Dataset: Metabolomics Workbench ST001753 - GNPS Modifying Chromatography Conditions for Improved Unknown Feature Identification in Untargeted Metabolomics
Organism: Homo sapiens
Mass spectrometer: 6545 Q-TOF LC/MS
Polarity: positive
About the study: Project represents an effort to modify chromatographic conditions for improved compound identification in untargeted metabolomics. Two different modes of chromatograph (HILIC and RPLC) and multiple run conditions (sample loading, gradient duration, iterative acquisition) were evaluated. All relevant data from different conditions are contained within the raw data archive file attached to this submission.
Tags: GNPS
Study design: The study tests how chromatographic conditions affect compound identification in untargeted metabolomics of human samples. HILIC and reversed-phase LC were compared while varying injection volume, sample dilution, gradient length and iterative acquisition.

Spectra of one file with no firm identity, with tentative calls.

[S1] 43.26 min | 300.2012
211.0921 7
210.1798 5
166.1257 4
161.0722 8
147.0774 12
133.0844 34
95.0866 12
89.0593 54 C4H9O2+
83.0864 2
45.0341 100 C2H5O+
Assignment: [M+NH4]+ of C12H26O7, probably Hexaethylene glycol, OCCOCCOCCOCCOCCOCCO.
Ranked candidates for C12H26O7 [M+NH4]+: 0.89 Hexaethylene glycol, OCCOCCOCCOCCOCCOCCO; 0.11 other

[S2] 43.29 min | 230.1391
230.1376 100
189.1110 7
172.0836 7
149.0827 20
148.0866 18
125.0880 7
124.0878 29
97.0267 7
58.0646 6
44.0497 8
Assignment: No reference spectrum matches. No formula scored well. Low-mass fragments fit 58.0646 C3H8N+, 44.0497 C2H6N+.

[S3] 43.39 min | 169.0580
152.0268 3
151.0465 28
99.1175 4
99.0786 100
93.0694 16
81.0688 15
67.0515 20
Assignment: The ion is C5H10N2NaO3+. This ion alone may not settle the call. Much of the strong signal is not assigned to this ion.

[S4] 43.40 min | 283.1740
238.1926 11
193.1148 12
177.0875 33
177.0627 10
140.9591 9
133.0833 9
107.0851 6 C8H11+ loss of C4H16O7
89.0603 57 C4H9O2+ loss of C8H18O5
83.0840 11
45.0342 100 C2H5O+
Assignment: Tentatively Hexaethylene glycol, OCCOCCOCCOCCOCCOCCO (C12H26O7, [M+H]+). This spectrum alone may not be enough to confirm it.
Ranked candidates for C12H26O7 [M+H]+: 0.66 Hexaethylene glycol, OCCOCCOCCOCCOCCOCCO; 0.34 other

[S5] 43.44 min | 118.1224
118.1234 5 C6H16NO+ precursor
100.1122 17 C6H14N+ loss of H2O
74.0971 9 C4H12N+ loss of C2H4O
72.0811 24 C4H10N+ loss of C2H6O
59.0735 100
58.0658 71 C3H8N+ loss of C3H8O
45.0343 10 C2H5O+ loss of C4H11N
44.0505 17 C2H6N+ loss of C4H10O
Assignment: [M+H]+ of C6H15NO, probably N,N-Diethylethanolamine, CCN(CC)CCO.
Ranked candidates for C6H15NO [M+H]+: 0.80 N,N-Diethylethanolamine, CCN(CC)CCO; 0.20 other

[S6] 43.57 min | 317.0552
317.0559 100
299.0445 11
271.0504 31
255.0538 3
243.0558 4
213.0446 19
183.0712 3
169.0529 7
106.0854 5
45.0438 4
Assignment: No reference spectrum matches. Candidate ion formulas, none certain: C10H13N4O6S+ (81% of fragment height). Losses from the precursor: H2O to 299.0445, CH2O2 to 271.0504, C2H2O3 to 243.0558. Low-mass fragments fit 106.0854 C4H12NO2+.

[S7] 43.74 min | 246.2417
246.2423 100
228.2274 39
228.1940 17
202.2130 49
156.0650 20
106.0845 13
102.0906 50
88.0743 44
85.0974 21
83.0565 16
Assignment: Likely formula C14H31NO2 ([M+H]+, ion C14H32NO2+).

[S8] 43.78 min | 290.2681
290.2697 93 C16H36NO3+ precursor
242.2464 100 C15H32NO+ loss of CH4O2
216.9371 18
122.0796 22
100.1115 22 C6H14N+ loss of C10H22O3
86.0603 19 C4H8NO+
71.0850 17 C5H11+
56.0490 18 C3H6N+
45.0343 22 C2H5O+
43.0556 17
Assignment: Likely formula C16H35NO3 ([M+H]+, ion C16H36NO3+).
Ranked candidates: 0.07 hydroxyhexadecanoate, CCCCCCCCCCCCCCC(O)C(=O)O as [M+NH4]+; 0.03 2-[2-hydroxyethyl(3-nonoxypropyl)amino]ethanol, CCCCCCCCCOCCCN(CCO)CCO as [M+H]+; 0.90 other

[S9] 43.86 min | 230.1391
230.1380 100 C12H16N5+ precursor
149.0798 6
148.0853 9
124.0870 29 C6H10N3+ loss of C6H6N2
121.0762 8 C7H9N2+ loss of C5H7N3
107.0608 7 C6H7N2+ loss of C6H9N3
80.0480 6
62.0598 7
44.0494 9 C2H6N+ loss of C10H10N4
42.0343 11 C2H4N+ loss of C10H12N4
Assignment: Ion formula probably C12H16N5+.

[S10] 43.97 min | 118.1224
118.1220 10 C6H16NO+ precursor
100.1121 12 C6H14N+ loss of H2O
74.0962 7 C4H12N+ loss of C2H4O
72.0807 18 C4H10N+ loss of C2H6O
70.0675 3
59.0734 100
58.0655 80 C3H8N+ loss of C3H8O
46.0659 8 C2H8N+ loss of C4H8O
45.0338 8 C2H5O+ loss of C4H11N
44.0506 25
Assignment: [M+H]+ of C6H15NO, probably N,N-Diethylethanolamine, CCN(CC)CCO.
Ranked candidates for C6H15NO [M+H]+: 0.80 N,N-Diethylethanolamine, CCN(CC)CCO; 0.20 other

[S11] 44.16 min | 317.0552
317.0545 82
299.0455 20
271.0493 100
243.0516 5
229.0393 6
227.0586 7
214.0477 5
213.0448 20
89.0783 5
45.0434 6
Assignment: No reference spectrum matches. Candidate ion formulas, none certain: C10H13N4O6S+ (67% of fragment height). Losses from the precursor: H2O to 299.0455, CH2O2 to 271.0493.

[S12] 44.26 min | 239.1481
224.0778 6
133.0853 12 C6H13O3+ loss of C4H10O3
119.0893 4
89.0594 55 C4H9O2+ loss of C6H14O4
81.0340 11 C5H5O+ loss of C5H18O5
73.0395 5
59.0491 12 C3H7O+ loss of C7H16O5
46.0373 10
45.0340 100 C2H5O+ loss of C8H18O5
42.0347 6
Assignment: Tentatively pentaethylene glycol, OCCOCCOCCOCCOCCO (C10H22O6, [M+H]+).
Ranked candidates for C10H22O6 [M+H]+: 0.64 pentaethylene glycol, OCCOCCOCCOCCOCCO; 0.36 other

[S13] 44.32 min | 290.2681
290.2702 85 C16H36NO3+ precursor
242.2467 100 C15H32NO+ loss of CH4O2
231.0359 9
122.0808 13 C4H12NO3+ loss of C12H24
118.0853 19 C5H12NO2+ loss of C11H24O
88.0754 12 C4H10NO+
74.0611 40
58.0642 25 C3H8N+
57.0700 15 C4H9+
56.0483 10 C3H6N+
Assignment: Likely formula C16H35NO3 ([M+H]+, ion C16H36NO3+).
Ranked candidates for C16H35NO3 [M+H]+: 0.49 N,N-bis(2-hydroxyethyl)dodecan-1-amine oxide, CCCCCCCCCCCC[N+]([O-])(CCO)CCO; 0.51 other

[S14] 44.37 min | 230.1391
230.1395 100 C12H16N5+ precursor
189.1119 11 C10H13N4+ loss of C2H3N
185.1533 11
149.0824 12 C7H9N4+ loss of C5H7N
148.0863 15 C8H10N3+ loss of C4H6N2
124.0871 19 C6H10N3+ loss of C6H6N2
107.0596 9 C6H7N2+ loss of C6H9N3
82.0652 9 C5H8N+ loss of C7H8N4
57.0701 8 C4H9+ loss of C8H7N5
42.0333 10 C2H4N+ loss of C10H12N4
Assignment: Ion formula probably C12H16N5+. This spectrum alone may not be enough to confirm it.

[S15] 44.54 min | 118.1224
118.1186 3
100.1125 12 C6H14N+ loss of H2O
74.0966 2
72.0812 18 C4H10N+ loss of C2H6O
59.0733 100
58.0656 81 C3H8N+ loss of C3H8O
46.0658 6 C2H8N+ loss of C4H8O
45.0343 9 C2H5O+ loss of C4H11N
44.0501 30 C2H6N+ loss of C4H10O
Assignment: [M+H]+ of C6H15NO, probably N,N-Diethylethanolamine, CCN(CC)CCO. Class: Organonitrogen compounds.
Ranked candidates for C6H15NO [M+H]+: 0.80 N,N-Diethylethanolamine, CCN(CC)CCO; 0.20 other

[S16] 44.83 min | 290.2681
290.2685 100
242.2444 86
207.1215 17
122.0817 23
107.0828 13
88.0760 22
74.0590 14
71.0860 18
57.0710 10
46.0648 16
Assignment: Likely formula C16H35NO3 ([M+H]+, ion C16H36NO3+).

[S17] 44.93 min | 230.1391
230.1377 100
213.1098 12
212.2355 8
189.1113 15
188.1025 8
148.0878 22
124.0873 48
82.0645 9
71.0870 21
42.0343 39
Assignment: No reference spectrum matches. Candidate ion formulas, none certain: C11H20NO4+ (56% of fragment height). If C11H20NO4+: fragment formulas: 189.1113 C9H17O4+, 82.0645 C5H8N+, 42.0343 C2H4N+.

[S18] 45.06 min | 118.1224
118.1236 9 C6H16NO+ precursor
100.1121 9 C6H14N+ loss of H2O
74.0958 5 C4H12N+ loss of C2H4O
72.0809 25 C4H10N+ loss of C2H6O
70.0634 2
59.0734 100
58.0659 93 C3H8N+ loss of C3H8O
46.0666 2
45.0341 11 C2H5O+ loss of C4H11N
44.0502 26 C2H6N+ loss of C4H10O
Assignment: [M+H]+ of C6H15NO, probably N,N-Diethylethanolamine, CCN(CC)CCO. Class: Organonitrogen compounds.
Ranked candidates for C6H15NO [M+H]+: 0.80 N,N-Diethylethanolamine, CCN(CC)CCO; 0.20 other

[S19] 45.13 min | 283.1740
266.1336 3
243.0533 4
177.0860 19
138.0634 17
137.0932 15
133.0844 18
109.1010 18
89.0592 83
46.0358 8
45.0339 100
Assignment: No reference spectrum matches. Candidate ion formulas, none certain: C12H27O7+ (44% of fragment height). Low-mass fragments fit 109.1010 C8H13+, 89.0592 C4H9O2+, 45.0339 C2H5O+. Commonly read as 89.0592 (polyethylene glycol unit), though other structures fit.

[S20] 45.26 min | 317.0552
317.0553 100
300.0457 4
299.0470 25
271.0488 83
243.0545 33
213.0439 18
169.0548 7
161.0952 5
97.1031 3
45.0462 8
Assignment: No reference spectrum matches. No formula scored well. Losses from the precursor: CH2O2 to 271.0488, C2H2O3 to 243.0545.

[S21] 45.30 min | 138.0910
138.0904 100 C8H12NO+ precursor
121.0886 84 C8H11N+•
120.0820 9
110.0974 4
103.0515 8
96.0777 4
95.0742 11
93.0697 25 C7H9+ loss of CH3NO
82.0739 3
79.0523 4
Assignment: Ion formula probably C8H12NO+. This spectrum alone may not be enough to confirm it.

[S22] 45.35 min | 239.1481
167.1178 11
133.0870 2
126.0334 5
95.0847 2
89.0598 65 C4H9O2+ loss of C6H14O4
45.0339 100 C2H5O+ loss of C8H18O5
43.0540 4 C3H7+ loss of C7H16O6
Assignment: Tentatively pentaethylene glycol, OCCOCCOCCOCCOCCO (C10H22O6, [M+H]+). Class: Organooxygen compounds.
Ranked candidates for C10H22O6 [M+H]+: 0.65 pentaethylene glycol, OCCOCCOCCOCCOCCO; 0.35 other

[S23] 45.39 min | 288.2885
288.2885 100 C17H38NO2+ precursor
270.2450 26
246.1377 14
227.1975 9
107.0850 10 C8H11+ loss of C9H27NO2
106.0865 42 C4H12NO2+ loss of C13H26
88.0739 17
85.1012 18 C6H13+
69.0699 11 C5H9+
57.0696 35 C4H9+
Assignment: The ion is C17H38NO2+.
Ranked candidates for C17H34O2 [M+NH4]+: 0.30 Methyl hexadecanoate, CCCCCCCCCCCCCCCC(=O)OC; 0.04 FA 17:0, CCCCCCCCCCCCCCCCC(=O)O; 0.66 other

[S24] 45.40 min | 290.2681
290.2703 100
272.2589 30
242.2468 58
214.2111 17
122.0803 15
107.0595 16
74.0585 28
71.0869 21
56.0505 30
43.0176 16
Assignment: The ion is C16H36NO3+. A better scan would help confirm this.

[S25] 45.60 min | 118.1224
118.1208 14
100.1121 14 C6H14N+ loss of H2O
72.0810 19 C4H10N+ loss of C2H6O
59.0733 100
58.0655 61 C3H8N+ loss of C3H8O
45.0345 15 C2H5O+ loss of C4H11N
44.0501 28 C2H6N+ loss of C4H10O
Assignment: [M+H]+ of C6H15NO, probably N,N-Diethylethanolamine, CCN(CC)CCO. Class: Organonitrogen compounds.
Ranked candidates for C6H15NO [M+H]+: 0.80 N,N-Diethylethanolamine, CCN(CC)CCO; 0.20 other

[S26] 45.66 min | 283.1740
267.0811 3
211.1812 3
201.1696 3
193.1996 6
177.0872 13
121.0982 4
96.0555 10
89.0599 51 C4H9O2+ loss of C8H18O5
86.0572 4
45.0341 100 C2H5O+
Assignment: Tentatively Hexaethylene glycol, OCCOCCOCCOCCOCCOCCO (C12H26O7, [M+H]+). This spectrum alone may not be enough to confirm it.
Ranked candidates for C12H26O7 [M+H]+: 0.61 Hexaethylene glycol, OCCOCCOCCOCCOCCOCCO; 0.39 other

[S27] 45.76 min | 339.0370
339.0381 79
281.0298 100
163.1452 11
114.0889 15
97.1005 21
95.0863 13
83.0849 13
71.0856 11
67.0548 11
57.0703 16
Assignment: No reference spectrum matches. No formula scored well. Low-mass fragments fit 97.1005 C7H13+, 95.0863 C7H11+, 83.0849 C6H11+, 71.0856 C5H11+, 67.0548 C5H7+, 57.0703 C4H9+.

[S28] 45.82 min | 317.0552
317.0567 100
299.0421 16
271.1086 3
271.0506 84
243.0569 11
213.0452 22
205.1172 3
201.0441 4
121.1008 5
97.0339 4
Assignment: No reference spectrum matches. Candidate ion formulas, none certain: C10H13N4O6S+ (80% of fragment height). Losses from the precursor: CH2O2 to 271.0506.

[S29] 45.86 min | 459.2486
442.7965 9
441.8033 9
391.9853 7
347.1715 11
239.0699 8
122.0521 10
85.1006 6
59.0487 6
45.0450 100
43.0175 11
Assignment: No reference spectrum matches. No formula scored well. Low-mass fragments fit 85.1006 C6H13+, 59.0487 C3H7O+, 43.0175 C2H3O+.

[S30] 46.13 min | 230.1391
230.1395 100 C12H16N5+ precursor
212.2317 5
189.1099 5
149.0879 7
124.0849 16
107.0611 11 C6H7N2+ loss of C6H9N3
82.0633 9
58.0649 7 C3H8N+ loss of C9H8N4
43.0540 13 C3H7+ loss of C9H9N5
42.0345 9 C2H4N+ loss of C10H12N4
Assignment: Ion formula probably C12H16N5+. This spectrum alone may not be enough to confirm it.

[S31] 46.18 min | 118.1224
118.1233 9 C6H16NO+ precursor
100.1123 9 C6H14N+ loss of H2O
74.0974 4
72.0810 18 C4H10N+ loss of C2H6O
59.0732 100
58.0655 85 C3H8N+ loss of C3H8O
46.0661 4 C2H8N+ loss of C4H8O
45.0342 11 C2H5O+ loss of C4H11N
44.0501 25 C2H6N+ loss of C4H10O
Assignment: [M+H]+ of C6H15NO, probably N,N-Diethylethanolamine, CCN(CC)CCO. Class: Organonitrogen compounds.
Ranked candidates for C6H15NO [M+H]+: 0.80 N,N-Diethylethanolamine, CCN(CC)CCO; 0.20 other

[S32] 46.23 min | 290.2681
290.2691 100 C16H36NO3+ precursor
272.2491 18
242.2454 96
122.0811 53 C4H12NO3+ loss of C12H24
119.0830 21
118.0834 29
81.0687 28 C6H9+
71.0855 46 C5H11+
58.0651 57 C3H8N+
57.0707 25 C4H9+
Assignment: The ion is C16H36NO3+.
Ranked candidates: 0.21 hydroxyhexadecanoate, CCCCCCCCCCCCCCC(O)C(=O)O as [M+NH4]+; 0.04 N,N-bis(2-hydroxyethyl)dodecan-1-amine oxide, CCCCCCCCCCCC[N+]([O-])(CCO)CCO as [M+H]+; 0.75 other

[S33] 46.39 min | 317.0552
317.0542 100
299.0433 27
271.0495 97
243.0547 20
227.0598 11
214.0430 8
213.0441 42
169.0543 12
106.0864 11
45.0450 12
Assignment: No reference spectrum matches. Candidate ion formulas, none certain: C10H13N4O6S+ (83% of fragment height). Losses from the precursor: H2O to 299.0433, CH2O2 to 271.0495, C2H2O3 to 243.0547. Low-mass fragments fit 106.0864 C4H12NO2+.

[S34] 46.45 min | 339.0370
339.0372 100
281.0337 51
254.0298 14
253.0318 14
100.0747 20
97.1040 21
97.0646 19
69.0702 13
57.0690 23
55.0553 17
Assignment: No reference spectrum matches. No formula scored well. Low-mass fragments fit 69.0702 C5H9+, 57.0690 C4H9+.
